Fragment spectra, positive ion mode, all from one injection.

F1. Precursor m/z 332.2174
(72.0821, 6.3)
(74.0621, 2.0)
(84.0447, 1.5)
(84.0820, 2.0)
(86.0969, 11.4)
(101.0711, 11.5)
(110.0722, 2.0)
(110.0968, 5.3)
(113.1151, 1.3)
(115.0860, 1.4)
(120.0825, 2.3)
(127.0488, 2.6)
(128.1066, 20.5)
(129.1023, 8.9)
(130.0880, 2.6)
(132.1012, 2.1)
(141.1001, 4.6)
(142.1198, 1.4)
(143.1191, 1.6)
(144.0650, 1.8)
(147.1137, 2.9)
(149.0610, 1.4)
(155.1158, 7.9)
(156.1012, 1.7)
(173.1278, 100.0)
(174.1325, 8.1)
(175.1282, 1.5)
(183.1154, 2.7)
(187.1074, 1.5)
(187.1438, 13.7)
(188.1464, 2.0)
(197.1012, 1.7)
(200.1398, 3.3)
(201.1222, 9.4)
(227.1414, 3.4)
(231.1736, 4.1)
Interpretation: Likely formula C15H29N3O5 ([M+H]+, ion C15H30N3O5+). Likely class: Carboxylic acids and derivatives. It comes off at 2.5 min.
Chance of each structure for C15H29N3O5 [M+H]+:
Thr-Val-Ile, CCC(C)C(NC(=O)C(NC(=O)C(N)C(C)O)C(C)C)C(=O)O (0.19)
Thr-Val-Leu, CC(C)CC(NC(=O)C(NC(=O)C(N)C(C)O)C(C)C)C(=O)O (0.17)
something else (0.64)
Fragment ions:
86.0969 C5H12N+
101.0711 C4H9N2O+
110.0968 C7H12N+
128.1066 C7H14NO+
173.1278 C8H17N2O2+
187.1438 C9H19N2O2+
201.1222 C9H17N2O3+

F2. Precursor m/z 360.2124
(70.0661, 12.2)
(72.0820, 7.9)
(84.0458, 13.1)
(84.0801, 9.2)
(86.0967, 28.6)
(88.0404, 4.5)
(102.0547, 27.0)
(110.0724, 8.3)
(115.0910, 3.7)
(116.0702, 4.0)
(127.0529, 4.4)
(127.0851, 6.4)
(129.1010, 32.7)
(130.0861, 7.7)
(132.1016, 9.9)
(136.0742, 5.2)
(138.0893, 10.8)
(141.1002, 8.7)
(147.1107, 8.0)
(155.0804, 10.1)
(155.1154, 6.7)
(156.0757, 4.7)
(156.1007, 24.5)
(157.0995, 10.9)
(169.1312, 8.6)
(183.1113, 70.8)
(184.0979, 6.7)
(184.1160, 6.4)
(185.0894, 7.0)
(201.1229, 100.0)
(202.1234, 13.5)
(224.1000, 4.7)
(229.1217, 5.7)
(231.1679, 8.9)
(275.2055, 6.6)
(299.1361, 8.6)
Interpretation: [M+H]+ of C16H29N3O6; a weak lead is Glu-Val-Leu, CC(C)CC(NC(=O)C(NC(=O)C(N)CCC(=O)O)C(C)C)C(=O)O or something close to it. It comes off at 2.6 min.
Chance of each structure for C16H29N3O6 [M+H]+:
Glu-Val-Leu, CC(C)CC(NC(=O)C(NC(=O)C(N)CCC(=O)O)C(C)C)C(=O)O (0.32)
Glu-Val-Ile, CCC(C)C(NC(=O)C(NC(=O)C(N)CCC(=O)O)C(C)C)C(=O)O (0.11)
something else (0.57)
Fragment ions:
84.0801 C5H10N+
86.0967 C5H12N+
102.0547 C4H8NO2+
127.0529 C10H7+
127.0851 C6H11N2O+
130.0861 C6H12NO2+
132.1016 C6H14NO2+
155.0804 C7H11N2O2+
156.0757 C6H10N3O2+
156.1007 C8H14NO2+
183.1113 C9H15N2O2+
201.1229 C9H17N2O3+
229.1217 C15H17O2+

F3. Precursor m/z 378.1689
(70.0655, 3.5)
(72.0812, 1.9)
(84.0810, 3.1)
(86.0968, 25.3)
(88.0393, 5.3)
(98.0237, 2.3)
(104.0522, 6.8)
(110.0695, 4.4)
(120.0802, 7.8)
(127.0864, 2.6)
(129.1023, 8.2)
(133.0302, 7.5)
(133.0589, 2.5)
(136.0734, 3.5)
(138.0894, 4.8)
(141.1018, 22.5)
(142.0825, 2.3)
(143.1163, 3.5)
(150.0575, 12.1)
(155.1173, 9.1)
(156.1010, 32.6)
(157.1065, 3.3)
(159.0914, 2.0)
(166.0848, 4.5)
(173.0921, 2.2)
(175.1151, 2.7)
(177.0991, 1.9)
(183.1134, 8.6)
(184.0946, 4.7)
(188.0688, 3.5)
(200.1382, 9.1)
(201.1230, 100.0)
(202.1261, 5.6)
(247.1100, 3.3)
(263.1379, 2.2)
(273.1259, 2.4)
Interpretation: Likely formula C15H27N3O6S ([M+H]+, ion C15H28N3O6S+). It comes off at 2.7 min.
Chance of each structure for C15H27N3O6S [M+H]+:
Asp-Leu-Met, CSCCC(NC(=O)C(CC(C)C)NC(=O)C(N)CC(=O)O)C(=O)O (0.06)
Asp-Ile-Met, CCC(C)C(NC(=O)C(N)CC(=O)O)C(=O)NC(CCSC)C(=O)O (0.06)
something else (0.88)
Fragment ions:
86.0968 C5H12N+
88.0393 C3H6NO2+
104.0522 C4H10NS+
141.1018 C7H13N2O+
150.0575 C5H12NO2S+
155.1173 C8H15N2O+
156.1010 C8H14NO2+
166.0848 C9H12NO2+
183.1134 C9H15N2O2+
200.1382 C9H18N3O2+
201.1230 C9H17N2O3+

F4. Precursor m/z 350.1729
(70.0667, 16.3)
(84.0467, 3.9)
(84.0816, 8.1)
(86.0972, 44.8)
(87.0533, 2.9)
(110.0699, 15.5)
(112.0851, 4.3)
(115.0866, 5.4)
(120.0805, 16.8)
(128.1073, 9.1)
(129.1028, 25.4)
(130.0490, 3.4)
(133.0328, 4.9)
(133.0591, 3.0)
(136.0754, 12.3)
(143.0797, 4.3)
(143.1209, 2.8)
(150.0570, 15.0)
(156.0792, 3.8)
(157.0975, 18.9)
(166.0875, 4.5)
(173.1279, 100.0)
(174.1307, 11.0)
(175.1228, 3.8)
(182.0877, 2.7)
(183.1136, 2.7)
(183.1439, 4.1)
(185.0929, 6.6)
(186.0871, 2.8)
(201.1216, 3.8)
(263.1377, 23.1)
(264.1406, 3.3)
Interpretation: Likely formula C14H27N3O5S ([M+H]+, ion C14H28N3O5S+). Likely class: Carboxylic acids and derivatives. It comes off at 2.7 min.
Chance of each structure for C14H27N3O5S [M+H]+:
Ser-Leu-Met, CSCCC(NC(=O)C(CC(C)C)NC(=O)C(N)CO)C(=O)O (0.06)
Ser-Ile-Met, CCC(C)C(NC(=O)C(N)CO)C(=O)NC(CCSC)C(=O)O (0.05)
something else (0.89)
Fragment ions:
84.0816 C5H10N+
86.0972 C5H12N+
115.0866 C5H11N2O+
128.1073 C7H14NO+
136.0754 C8H10NO+
150.0570 C5H12NO2S+
157.0975 C7H13N2O2+
173.1279 C8H17N2O2+
263.1377 C14H19N2O3+

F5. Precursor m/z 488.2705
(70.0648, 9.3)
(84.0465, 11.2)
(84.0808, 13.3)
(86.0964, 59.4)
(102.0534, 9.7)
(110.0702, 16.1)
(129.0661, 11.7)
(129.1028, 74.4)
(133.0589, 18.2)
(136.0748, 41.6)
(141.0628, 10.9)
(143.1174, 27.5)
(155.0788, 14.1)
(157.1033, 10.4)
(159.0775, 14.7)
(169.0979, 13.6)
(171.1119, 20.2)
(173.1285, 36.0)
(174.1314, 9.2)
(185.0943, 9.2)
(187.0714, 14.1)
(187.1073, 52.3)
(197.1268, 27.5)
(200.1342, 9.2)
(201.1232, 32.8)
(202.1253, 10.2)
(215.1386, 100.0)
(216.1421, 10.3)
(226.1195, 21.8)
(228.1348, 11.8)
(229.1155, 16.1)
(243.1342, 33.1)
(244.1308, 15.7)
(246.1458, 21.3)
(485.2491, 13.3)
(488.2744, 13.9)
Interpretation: By mass alone: 110.0702 C5H8N3+, 86.0964 C5H12N+, 84.0808 C5H10N+, 70.0648 C4H8N+. Possible markers: 110.0702 (histidine immonium), 86.0964 (leucine or isoleucine immonium). It comes off at 2.8 min.

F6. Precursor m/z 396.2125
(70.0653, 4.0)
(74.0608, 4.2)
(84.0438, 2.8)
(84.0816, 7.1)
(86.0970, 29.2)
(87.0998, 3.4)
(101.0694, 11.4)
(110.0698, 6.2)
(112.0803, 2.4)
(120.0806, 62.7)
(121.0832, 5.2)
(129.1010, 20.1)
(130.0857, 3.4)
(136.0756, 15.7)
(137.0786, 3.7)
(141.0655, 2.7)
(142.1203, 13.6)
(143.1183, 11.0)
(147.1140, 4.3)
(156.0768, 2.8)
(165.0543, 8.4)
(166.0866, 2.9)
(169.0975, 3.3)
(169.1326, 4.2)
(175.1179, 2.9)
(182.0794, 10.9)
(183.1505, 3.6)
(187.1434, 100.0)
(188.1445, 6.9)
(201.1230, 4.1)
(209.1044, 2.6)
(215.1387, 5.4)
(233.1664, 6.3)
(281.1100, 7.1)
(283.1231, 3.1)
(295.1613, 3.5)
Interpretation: [M+H]+ of C19H29N3O6; a weak lead is Leu-Tyr-Thr, CC(C)CC(N)C(=O)NC(Cc1ccc(O)cc1)C(=O)NC(C(=O)O)C(C)O or something close to it. It comes off at 2.8 min.
Fragment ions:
70.0653 C4H8N+
74.0608 C3H8NO+
86.0970 C5H12N+
136.0756 C8H10NO+
143.1183 C7H15N2O+
165.0543 C9H9O3+
169.1326 C9H17N2O+
182.0794 C9H12NO3+
187.1434 C9H19N2O2+
201.1230 C9H17N2O3+
215.1387 C10H19N2O3+

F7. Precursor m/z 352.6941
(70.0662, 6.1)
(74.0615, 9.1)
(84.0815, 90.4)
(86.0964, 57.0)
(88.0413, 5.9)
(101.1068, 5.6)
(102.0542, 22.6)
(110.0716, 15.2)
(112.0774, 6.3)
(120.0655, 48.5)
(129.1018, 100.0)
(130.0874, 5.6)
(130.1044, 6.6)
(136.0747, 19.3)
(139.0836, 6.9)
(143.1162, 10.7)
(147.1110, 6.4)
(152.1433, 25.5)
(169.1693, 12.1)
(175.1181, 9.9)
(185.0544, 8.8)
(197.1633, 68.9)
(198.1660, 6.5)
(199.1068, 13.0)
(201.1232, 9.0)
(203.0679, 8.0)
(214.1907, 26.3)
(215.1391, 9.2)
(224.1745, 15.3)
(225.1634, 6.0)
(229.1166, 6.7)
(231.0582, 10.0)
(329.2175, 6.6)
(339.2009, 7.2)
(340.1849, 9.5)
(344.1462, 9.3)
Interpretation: By mass alone: 152.1433 C10H18N+, 102.0542 C4H8NO2+, 101.1068 C5H13N2+, 86.0964 C5H12N+, 84.0815 C5H10N+. Possible markers: 86.0964 (leucine or isoleucine immonium), 84.0815 (lysine or pipecolate immonium). It comes off at 2.8 min.

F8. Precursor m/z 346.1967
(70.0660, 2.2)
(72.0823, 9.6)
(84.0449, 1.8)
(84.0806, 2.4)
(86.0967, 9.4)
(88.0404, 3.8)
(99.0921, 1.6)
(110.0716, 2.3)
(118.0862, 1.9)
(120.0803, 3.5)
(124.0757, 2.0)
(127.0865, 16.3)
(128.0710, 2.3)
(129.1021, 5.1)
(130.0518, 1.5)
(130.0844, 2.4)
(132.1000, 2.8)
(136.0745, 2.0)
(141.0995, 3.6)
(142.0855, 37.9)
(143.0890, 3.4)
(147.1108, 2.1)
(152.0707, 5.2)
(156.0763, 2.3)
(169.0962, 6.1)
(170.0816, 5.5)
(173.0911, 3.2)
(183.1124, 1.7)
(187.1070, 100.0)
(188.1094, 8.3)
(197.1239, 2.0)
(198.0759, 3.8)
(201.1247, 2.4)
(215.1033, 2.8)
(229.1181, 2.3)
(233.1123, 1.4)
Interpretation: [M+H]+ of C15H27N3O6; a weak lead is Asp-Val-Leu, CC(C)CC(NC(=O)C(NC(=O)C(N)CC(=O)O)C(C)C)C(=O)O or something close to it. Likely class: Polypeptides. It comes off at 2.9 min.
Chance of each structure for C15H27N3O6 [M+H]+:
Asp-Val-Leu, CC(C)CC(NC(=O)C(NC(=O)C(N)CC(=O)O)C(C)C)C(=O)O (0.17)
Asp-Val-Ile, CCC(C)C(NC(=O)C(NC(=O)C(N)CC(=O)O)C(C)C)C(=O)O (0.08)
something else (0.75)
Fragment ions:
86.0967 C5H12N+
127.0865 C6H11N2O+
142.0855 C7H12NO2+
152.0707 C8H10NO2+
169.0962 C8H13N2O2+
170.0816 C8H12NO3+
187.1070 C8H15N2O3+

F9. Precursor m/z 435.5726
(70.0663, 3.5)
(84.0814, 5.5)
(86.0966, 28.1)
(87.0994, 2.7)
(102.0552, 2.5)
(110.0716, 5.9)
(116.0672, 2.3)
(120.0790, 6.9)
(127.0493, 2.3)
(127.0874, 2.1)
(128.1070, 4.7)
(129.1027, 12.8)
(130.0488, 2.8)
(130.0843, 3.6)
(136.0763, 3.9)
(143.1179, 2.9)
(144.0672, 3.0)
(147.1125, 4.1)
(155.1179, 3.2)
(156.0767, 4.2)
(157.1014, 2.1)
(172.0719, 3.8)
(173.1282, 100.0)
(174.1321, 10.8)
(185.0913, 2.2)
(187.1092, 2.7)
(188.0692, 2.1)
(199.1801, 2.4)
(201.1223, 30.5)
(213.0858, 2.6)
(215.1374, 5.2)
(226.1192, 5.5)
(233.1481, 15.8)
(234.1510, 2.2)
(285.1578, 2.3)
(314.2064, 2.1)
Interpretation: By mass alone: 86.0966 C5H12N+, 84.0814 C5H10N+. Possible markers: 86.0966 (leucine or isoleucine immonium). It comes off at 2.9 min.

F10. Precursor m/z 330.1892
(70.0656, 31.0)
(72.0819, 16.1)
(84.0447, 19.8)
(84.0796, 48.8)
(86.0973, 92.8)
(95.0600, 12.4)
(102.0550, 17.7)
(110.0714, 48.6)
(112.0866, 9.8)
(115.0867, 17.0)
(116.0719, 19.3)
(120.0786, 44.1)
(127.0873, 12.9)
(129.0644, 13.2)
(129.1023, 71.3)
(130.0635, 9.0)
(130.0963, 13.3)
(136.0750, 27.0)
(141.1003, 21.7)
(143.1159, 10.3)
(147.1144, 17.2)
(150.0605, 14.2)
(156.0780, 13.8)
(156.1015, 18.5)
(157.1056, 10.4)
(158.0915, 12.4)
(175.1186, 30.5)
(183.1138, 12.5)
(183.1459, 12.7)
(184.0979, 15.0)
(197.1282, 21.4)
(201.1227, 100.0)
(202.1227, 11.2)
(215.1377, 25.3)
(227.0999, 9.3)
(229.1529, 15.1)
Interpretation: Ion formula probably C16H28NO6+. This ion alone may not settle the call. It comes off at 2.9 min.

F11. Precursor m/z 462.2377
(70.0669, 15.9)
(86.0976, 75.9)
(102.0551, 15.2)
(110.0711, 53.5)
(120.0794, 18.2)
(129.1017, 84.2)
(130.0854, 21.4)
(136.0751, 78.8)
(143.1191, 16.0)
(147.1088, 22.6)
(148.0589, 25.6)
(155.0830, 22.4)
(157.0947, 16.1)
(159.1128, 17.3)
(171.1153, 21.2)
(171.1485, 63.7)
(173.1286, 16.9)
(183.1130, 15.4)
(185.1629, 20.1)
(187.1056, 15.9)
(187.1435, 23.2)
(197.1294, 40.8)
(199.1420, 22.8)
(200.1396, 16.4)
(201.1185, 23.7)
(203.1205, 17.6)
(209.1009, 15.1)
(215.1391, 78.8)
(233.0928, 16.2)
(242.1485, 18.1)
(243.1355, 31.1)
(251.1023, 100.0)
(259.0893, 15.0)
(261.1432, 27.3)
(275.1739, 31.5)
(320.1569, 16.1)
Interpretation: By mass alone: 102.0551 C4H8NO2+. It comes off at 3.0 min.

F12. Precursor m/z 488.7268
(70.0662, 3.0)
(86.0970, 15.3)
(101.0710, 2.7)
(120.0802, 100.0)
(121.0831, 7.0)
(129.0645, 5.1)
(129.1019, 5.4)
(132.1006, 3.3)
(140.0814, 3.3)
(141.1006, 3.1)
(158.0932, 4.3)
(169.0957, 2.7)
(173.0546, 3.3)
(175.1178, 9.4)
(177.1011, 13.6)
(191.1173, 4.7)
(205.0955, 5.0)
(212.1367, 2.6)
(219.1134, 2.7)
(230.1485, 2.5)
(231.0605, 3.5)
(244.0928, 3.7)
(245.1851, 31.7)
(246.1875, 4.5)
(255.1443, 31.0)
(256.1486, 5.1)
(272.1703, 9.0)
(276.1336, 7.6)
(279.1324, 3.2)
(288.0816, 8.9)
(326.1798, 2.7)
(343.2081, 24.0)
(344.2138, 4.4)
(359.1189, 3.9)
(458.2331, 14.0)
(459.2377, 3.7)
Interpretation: By mass alone: 86.0970 C5H12N+. Possible markers: 86.0970 (leucine or isoleucine immonium). It comes off at 3.0 min.

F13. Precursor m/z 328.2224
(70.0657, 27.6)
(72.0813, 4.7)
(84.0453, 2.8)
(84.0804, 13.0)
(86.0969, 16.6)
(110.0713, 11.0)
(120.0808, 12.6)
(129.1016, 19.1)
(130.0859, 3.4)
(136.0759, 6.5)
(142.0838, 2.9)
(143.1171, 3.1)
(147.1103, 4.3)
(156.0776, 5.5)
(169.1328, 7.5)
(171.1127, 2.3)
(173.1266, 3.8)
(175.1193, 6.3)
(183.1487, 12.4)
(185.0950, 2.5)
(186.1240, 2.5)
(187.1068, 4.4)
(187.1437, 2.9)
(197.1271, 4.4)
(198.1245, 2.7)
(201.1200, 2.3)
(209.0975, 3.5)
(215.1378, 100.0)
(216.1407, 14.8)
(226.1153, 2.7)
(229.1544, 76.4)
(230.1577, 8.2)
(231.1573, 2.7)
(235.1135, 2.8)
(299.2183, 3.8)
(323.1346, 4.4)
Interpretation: [M+H]+ of C16H29N3O4; a weak lead is CCC(C)C(NC(=O)C1CCCN1C(=O)C(N)C(C)C)C(=O)O or something close to it. It comes off at 3.0 min.
Chance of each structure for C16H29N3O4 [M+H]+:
CCC(C)C(NC(=O)C1CCCN1C(=O)C(N)C(C)C)C(=O)O (0.32)
Diprotin B, CC(C)CC(NC(=O)C1CCCN1C(=O)C(N)C(C)C)C(=O)O (0.21)
Ile-Pro-Val, CCC(C)C(N)C(=O)N1CCCC1C(=O)NC(C(=O)O)C(C)C (0.04)
something else (0.43)
Fragment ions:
70.0657 C4H8N+
72.0813 C4H10N+
84.0804 C5H10N+
86.0969 C5H12N+
110.0713 C5H8N3+
136.0759 C8H10NO+
169.1328 C9H17N2O+
183.1487 C10H19N2O+
187.1068 C8H15N2O3+
197.1271 C10H17N2O2+
215.1378 C10H19N2O3+
229.1544 C11H21N2O3+

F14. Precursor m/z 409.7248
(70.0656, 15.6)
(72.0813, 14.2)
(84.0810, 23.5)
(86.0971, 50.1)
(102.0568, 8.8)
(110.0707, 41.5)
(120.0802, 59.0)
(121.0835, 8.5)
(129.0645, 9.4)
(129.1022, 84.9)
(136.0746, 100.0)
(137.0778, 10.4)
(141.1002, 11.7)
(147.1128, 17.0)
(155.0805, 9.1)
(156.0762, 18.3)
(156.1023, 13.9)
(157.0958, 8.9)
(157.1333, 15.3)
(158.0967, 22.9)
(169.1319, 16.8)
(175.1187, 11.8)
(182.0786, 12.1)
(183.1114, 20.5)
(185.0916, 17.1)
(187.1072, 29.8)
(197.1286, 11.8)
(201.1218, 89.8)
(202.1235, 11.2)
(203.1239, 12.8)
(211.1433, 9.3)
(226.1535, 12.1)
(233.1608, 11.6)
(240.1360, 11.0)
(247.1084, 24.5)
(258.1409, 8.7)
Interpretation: By mass alone: 158.0967 C11H12N+, 156.1023 C8H14NO2+, 86.0971 C5H12N+, 84.0810 C5H10N+, 72.0813 C4H10N+, 70.0656 C4H8N+. Possible markers: 86.0971 (leucine or isoleucine immonium), 84.0810 (lysine or pipecolate immonium), 70.0656 (proline immonium). It comes off at 3.0 min.

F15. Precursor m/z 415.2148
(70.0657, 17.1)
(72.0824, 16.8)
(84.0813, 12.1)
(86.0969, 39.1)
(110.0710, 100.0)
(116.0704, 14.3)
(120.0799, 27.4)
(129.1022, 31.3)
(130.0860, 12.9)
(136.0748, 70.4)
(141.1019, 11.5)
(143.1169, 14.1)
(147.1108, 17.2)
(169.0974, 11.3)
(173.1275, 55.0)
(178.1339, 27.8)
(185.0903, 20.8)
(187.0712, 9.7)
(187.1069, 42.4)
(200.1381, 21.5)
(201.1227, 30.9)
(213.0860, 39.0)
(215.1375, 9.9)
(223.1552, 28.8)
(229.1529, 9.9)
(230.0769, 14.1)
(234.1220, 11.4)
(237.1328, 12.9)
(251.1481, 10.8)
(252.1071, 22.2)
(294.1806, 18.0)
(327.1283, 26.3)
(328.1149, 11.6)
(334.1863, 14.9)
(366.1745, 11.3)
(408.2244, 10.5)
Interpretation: By mass alone: 116.0704 C5H10NO2+, 86.0969 C5H12N+, 84.0813 C5H10N+, 70.0657 C4H8N+. Possible markers: 86.0969 (leucine or isoleucine immonium), 70.0657 (proline immonium). It comes off at 3.0 min.

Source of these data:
Source given for the study: food metagenome
MS platform: maXis
Preparation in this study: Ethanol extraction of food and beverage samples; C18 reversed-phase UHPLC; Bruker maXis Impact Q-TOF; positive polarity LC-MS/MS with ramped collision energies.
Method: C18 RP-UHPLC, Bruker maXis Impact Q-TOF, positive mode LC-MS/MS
Material: food and beverage
Extract: ethanol
Dataset: Global Foodomics dataset 3500
Tags: food
Accession: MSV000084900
